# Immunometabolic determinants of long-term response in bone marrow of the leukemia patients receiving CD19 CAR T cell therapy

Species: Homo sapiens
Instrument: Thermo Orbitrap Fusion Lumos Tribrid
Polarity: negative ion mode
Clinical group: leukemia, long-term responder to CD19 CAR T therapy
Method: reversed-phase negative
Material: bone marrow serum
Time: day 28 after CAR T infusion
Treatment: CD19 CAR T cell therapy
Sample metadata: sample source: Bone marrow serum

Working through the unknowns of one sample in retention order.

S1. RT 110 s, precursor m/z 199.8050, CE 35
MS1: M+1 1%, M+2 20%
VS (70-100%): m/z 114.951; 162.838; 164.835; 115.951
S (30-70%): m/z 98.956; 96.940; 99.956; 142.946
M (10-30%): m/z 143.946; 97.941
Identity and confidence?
Likely inorganic or metal-containing ion.

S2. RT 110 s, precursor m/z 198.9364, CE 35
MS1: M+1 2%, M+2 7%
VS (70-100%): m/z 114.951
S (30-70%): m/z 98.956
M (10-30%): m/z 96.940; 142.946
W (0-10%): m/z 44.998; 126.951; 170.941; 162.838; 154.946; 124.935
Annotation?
Likely inorganic or metal-containing ion.

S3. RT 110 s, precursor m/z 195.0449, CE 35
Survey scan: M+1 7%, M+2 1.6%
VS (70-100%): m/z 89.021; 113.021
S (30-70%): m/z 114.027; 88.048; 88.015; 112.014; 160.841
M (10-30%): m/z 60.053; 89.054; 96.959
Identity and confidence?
No annotation.

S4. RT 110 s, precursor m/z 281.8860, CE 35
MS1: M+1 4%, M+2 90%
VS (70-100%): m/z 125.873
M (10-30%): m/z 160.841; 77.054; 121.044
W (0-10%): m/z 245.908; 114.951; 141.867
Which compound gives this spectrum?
Likely inorganic or metal-containing ion.

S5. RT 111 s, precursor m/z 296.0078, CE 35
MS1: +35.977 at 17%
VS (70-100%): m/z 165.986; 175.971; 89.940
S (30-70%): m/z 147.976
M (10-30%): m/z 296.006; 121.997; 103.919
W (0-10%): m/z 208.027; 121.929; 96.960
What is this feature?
Likely inorganic or metal-containing ion.

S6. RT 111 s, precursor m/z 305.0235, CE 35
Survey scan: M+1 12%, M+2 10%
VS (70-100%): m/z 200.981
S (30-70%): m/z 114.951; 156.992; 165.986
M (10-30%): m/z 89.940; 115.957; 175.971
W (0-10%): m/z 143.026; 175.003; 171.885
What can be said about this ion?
Likely inorganic or metal-containing ion.

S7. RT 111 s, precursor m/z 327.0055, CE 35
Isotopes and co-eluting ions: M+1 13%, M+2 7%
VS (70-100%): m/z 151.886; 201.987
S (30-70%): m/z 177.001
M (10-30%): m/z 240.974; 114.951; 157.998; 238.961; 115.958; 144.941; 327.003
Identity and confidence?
Likely inorganic or metal-containing ion.

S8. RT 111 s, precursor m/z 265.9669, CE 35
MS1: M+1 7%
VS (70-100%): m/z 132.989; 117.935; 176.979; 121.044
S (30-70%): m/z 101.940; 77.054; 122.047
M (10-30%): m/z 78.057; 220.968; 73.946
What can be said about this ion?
Likely inorganic or metal-containing ion.

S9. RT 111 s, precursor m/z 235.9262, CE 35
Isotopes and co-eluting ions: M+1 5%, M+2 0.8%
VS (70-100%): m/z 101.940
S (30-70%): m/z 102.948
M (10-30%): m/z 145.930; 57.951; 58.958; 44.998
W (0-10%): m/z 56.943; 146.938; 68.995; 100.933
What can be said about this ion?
Likely inorganic or metal-containing ion.

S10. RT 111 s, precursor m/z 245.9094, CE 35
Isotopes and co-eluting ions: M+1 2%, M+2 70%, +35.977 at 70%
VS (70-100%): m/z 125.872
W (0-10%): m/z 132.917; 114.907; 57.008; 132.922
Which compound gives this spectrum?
Likely inorganic or metal-containing ion.

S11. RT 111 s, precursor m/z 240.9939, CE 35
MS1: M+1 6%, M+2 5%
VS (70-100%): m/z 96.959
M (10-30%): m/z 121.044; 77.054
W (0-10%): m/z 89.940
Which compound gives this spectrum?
Candidate ion formulas, none certain: C6H10O6PS-, score 0.45.

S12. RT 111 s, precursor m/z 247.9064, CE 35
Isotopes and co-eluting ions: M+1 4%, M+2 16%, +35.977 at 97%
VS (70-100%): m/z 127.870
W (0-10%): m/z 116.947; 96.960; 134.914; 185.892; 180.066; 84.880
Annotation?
Likely inorganic or metal-containing ion.

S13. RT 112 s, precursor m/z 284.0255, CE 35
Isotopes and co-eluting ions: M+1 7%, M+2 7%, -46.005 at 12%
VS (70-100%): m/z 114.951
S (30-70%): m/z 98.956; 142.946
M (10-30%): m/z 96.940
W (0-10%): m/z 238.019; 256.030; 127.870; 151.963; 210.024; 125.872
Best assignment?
Likely inorganic or metal-containing ion.

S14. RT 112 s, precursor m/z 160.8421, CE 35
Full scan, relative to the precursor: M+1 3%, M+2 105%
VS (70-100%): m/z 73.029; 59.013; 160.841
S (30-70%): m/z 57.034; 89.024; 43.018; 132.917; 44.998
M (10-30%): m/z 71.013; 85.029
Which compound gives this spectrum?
No confident match or formula.

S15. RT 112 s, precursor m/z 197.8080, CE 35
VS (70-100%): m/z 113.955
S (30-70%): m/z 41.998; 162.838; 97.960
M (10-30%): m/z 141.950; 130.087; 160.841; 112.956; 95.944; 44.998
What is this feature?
Likely inorganic or metal-containing ion. The spectrum may be mixed.

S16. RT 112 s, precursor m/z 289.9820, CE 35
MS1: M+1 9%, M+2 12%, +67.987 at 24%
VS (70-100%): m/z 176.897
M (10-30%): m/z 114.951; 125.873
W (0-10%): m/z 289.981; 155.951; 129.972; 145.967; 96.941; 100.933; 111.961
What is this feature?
Likely inorganic or metal-containing ion.

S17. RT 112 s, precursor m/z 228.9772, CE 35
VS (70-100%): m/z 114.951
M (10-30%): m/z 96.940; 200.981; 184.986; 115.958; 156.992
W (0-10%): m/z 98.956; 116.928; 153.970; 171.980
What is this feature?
Likely inorganic or metal-containing ion.

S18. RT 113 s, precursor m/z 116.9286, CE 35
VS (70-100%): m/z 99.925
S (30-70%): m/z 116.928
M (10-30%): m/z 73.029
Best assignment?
Likely inorganic or metal-containing ion. This scan alone may not settle the call.

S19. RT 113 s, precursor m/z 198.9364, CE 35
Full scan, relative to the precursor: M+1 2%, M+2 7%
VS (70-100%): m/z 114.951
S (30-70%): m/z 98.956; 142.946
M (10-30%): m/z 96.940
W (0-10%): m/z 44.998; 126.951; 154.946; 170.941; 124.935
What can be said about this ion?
Likely inorganic or metal-containing ion.

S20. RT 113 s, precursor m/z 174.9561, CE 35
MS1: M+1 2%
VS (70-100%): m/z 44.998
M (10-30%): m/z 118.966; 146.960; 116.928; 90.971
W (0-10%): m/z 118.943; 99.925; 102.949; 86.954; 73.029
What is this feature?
Likely inorganic or metal-containing ion.

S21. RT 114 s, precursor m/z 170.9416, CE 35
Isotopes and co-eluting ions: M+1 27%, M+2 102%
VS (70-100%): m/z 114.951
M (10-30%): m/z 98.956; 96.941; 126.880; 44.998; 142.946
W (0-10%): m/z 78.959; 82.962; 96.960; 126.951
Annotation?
Likely inorganic or metal-containing ion.

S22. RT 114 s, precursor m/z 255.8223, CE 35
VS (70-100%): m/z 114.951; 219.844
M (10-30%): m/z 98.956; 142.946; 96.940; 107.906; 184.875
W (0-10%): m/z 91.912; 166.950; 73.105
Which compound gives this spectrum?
Likely inorganic or metal-containing ion.

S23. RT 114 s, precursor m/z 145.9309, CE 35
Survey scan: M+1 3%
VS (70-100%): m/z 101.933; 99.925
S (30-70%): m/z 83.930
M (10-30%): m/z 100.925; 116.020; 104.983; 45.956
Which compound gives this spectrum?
Likely inorganic or metal-containing ion.

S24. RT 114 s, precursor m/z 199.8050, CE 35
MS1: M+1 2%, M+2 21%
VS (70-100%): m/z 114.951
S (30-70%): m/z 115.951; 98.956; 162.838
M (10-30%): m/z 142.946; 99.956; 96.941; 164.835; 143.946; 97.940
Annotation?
Likely inorganic or metal-containing ion.

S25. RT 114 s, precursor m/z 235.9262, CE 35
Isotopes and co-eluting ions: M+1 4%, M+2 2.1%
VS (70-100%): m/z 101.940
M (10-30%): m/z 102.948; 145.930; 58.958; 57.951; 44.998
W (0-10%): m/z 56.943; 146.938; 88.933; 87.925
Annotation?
Likely inorganic or metal-containing ion.

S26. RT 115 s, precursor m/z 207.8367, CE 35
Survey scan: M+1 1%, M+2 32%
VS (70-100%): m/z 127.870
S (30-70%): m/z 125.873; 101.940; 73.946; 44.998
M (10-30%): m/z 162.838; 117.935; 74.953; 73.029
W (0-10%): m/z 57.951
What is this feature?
Likely inorganic or metal-containing ion.

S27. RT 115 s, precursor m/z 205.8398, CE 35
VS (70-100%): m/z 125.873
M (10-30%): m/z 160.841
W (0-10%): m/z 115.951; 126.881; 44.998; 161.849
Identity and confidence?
Likely inorganic or metal-containing ion.

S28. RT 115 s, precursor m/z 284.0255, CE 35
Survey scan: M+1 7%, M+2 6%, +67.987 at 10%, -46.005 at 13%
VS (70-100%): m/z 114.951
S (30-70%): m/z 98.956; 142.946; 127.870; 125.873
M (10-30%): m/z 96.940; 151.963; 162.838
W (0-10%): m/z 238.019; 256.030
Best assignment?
Likely inorganic or metal-containing ion.

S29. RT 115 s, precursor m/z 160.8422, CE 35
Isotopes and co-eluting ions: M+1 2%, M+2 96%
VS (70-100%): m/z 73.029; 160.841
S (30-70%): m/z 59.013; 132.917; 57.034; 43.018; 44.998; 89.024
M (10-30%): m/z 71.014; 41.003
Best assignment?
Unknown.

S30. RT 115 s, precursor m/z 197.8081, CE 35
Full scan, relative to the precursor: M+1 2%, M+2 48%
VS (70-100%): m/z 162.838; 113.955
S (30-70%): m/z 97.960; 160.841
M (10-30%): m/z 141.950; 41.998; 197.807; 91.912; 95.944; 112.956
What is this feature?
Likely inorganic or metal-containing ion.
